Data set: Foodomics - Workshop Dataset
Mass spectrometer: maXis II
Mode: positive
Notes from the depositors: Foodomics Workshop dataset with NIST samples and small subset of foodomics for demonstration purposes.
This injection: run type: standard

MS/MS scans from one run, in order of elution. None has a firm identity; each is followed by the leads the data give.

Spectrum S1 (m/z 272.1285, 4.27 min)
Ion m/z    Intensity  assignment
67.0547    9          C5H7+
70.0654    5          C4H8N+
72.0812    8          C4H10N+
81.0701    7          C6H9+
84.9601    5
85.0650    6          C5H9O+
90.9769    15
91.8878    8
93.0698    6          C7H9+
95.0858    10         C7H11+
98.0603    10         C5H8NO+
100.0760   8          C5H10NO+
106.9662   5
109.1014   6          C8H13+
121.1018   7          C9H13+
135.0445   38         C8H7O2+
135.1172   7          C10H15+
136.0100   6
143.0500   6          C10H7O+
158.0350   6
160.2002   6
161.1333   7
181.2139   6
185.1337   7          C14H17+
193.1002   5
193.1933   5
195.1390   7
201.0553   100        C12H9O3+
202.0587   14
215.0631   6
221.1539   6
224.9662   6
226.8605   6
245.1656   7
254.2480   8
272.1286   79         precursor
-> Tentative composition C16H18NO3+. Class: Benzodioxoles.

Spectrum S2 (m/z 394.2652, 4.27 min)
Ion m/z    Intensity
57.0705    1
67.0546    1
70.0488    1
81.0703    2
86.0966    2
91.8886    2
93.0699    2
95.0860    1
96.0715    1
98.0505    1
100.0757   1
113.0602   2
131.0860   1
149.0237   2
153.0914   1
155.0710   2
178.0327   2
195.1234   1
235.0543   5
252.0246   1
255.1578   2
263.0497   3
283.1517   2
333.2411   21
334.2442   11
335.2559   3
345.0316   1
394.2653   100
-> C21H38NaO5+; most likely C21H38O5 as [M+Na]+. No structure assigned. What was isolated is the M+1 isotope of that ion.

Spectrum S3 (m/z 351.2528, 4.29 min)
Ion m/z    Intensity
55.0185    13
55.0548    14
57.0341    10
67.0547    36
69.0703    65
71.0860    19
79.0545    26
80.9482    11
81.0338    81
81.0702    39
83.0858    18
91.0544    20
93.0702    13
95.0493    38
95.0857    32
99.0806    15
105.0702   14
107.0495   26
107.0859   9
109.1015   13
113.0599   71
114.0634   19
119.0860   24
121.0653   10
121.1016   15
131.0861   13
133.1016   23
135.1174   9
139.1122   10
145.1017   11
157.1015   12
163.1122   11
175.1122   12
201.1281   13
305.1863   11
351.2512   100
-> Ranked ion formulas (unconfirmed): C21H35O4+, score 0.76. Under C21H35O4+: peaks explained: 175.1122 C12H15O+, 163.1122 C11H15O+, 157.1015 C12H13+, 145.1017 C11H13+, 139.1122 C9H15O+, 135.1174 C10H15+, 133.1016 C10H13+, 131.0861 C10H11+, 121.1016 C9H13+, 121.0653 C8H9O+, 119.0860 C9H11+, 113.0599 C6H9O2+, 109.1015 C8H13+, 107.0859 C8H11+, 107.0495 C7H7O+, 105.0702 C8H9+, 99.0806 C6H11O+, 95.0857 C7H11+, 95.0493 C6H7O+, 93.0702 C7H9+, 91.0544 C7H7+, 83.0858 C6H11+, 81.0702 C6H9+, 81.0338 C5H5O+, 79.0545 C6H7+, 71.0860 C5H11+, 69.0703 C5H9+, 67.0547 C5H7+, 57.0341 C3H5O+, 55.0548 C4H7+, 55.0185 C3H3O+. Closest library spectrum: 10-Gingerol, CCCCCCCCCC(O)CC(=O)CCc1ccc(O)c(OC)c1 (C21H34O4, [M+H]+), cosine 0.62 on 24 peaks; too weak to name it.

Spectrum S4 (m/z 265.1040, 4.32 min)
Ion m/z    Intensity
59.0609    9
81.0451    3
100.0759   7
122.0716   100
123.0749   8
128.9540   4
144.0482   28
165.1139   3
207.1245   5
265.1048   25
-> Small ions: 122.0716 C6H8N3+, 100.0759 C5H10NO+, 59.0609 C2H7N2+.

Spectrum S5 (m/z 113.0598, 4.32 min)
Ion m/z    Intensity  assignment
53.0028    1
62.0243    2
68.0499    2
69.0339    57         C4H5O+
70.0372    2
70.0655    2
71.0295    10
71.9406    1
72.9375    11
86.0713    1
90.0008    1
90.9478    3
96.0811    3
113.0600   100        precursor
-> Tentatively (Hydroxyethyl)methacrylate, C=C(C)C(=O)OCCO (C6H10O3, [M+H-H2O]+).
Chance of each structure for C6H10O3 [M+H-H2O]+: (Hydroxyethyl)methacrylate, C=C(C)C(=O)OCCO: 0.69 | other: 0.31

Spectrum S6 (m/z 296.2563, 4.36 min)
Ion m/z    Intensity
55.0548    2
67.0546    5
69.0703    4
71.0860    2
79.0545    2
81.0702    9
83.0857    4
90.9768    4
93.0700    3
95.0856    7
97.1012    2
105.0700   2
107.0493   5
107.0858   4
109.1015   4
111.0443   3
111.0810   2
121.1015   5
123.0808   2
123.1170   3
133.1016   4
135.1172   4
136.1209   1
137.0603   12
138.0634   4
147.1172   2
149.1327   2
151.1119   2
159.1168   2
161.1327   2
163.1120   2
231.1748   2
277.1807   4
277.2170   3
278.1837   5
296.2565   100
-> Small ions: 95.0856 C7H11+, 93.0700 C7H9+, 83.0857 C6H11+, 81.0702 C6H9+, 79.0545 C6H7+, 71.0860 C5H11+, 69.0703 C5H9+, 67.0546 C5H7+, 55.0548 C4H7+.

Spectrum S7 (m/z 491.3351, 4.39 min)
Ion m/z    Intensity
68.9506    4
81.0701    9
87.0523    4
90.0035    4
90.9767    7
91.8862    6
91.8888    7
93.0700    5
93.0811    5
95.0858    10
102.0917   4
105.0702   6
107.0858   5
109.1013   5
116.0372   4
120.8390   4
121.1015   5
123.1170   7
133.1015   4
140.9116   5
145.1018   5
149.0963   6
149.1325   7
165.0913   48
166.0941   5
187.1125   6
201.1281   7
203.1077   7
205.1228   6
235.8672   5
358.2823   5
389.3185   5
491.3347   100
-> Small ions: 149.1325 C11H17+, 149.0963 C10H13O+, 145.1018 C11H13+, 133.1015 C10H13+, 123.1170 C9H15+, 121.1015 C9H13+, 109.1013 C8H13+, 107.0858 C8H11+, 105.0702 C8H9+, 102.0917 C5H12NO+, 95.0858 C7H11+, 93.0700 C7H9+, 81.0701 C6H9+.

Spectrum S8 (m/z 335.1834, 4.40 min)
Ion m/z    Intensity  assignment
55.0548    6          C4H7+
67.0547    28         C5H7+
69.0703    11         C5H9+
71.0859    7          C5H11+
79.0545    10         C6H7+
81.0338    31         C5H5O+
81.0701    24         C6H9+
83.0494    5          C5H7O+
83.0858    10         C6H11+
85.0650    5          C5H9O+
91.0543    4          C7H7+
91.8864    5
91.8889    5
93.0700    19         C7H9+
95.0493    11         C6H7O+
95.0858    19         C7H11+
97.0650    5          C6H9O+
99.0807    6          C6H11O+
105.0702   19         C8H9+
107.0857   11         C8H11+
109.1015   13         C8H13+
119.0859   12         C9H11+
121.0651   5          C8H9O+
121.1015   14         C9H13+
123.1172   8          C9H15+
131.0860   9          C10H11+
133.1015   13         C10H13+
135.1173   9          C10H15+
145.1014   7          C11H13+
147.1170   6          C11H15+
149.1330   8          C11H17+
159.1174   5          C12H15+
173.1328   5          C13H17+
175.1483   6          C13H19+
317.2476   5
335.1833   100        precursor
-> Tentative composition C17H28NaO5+. The call may need more than this one scan.
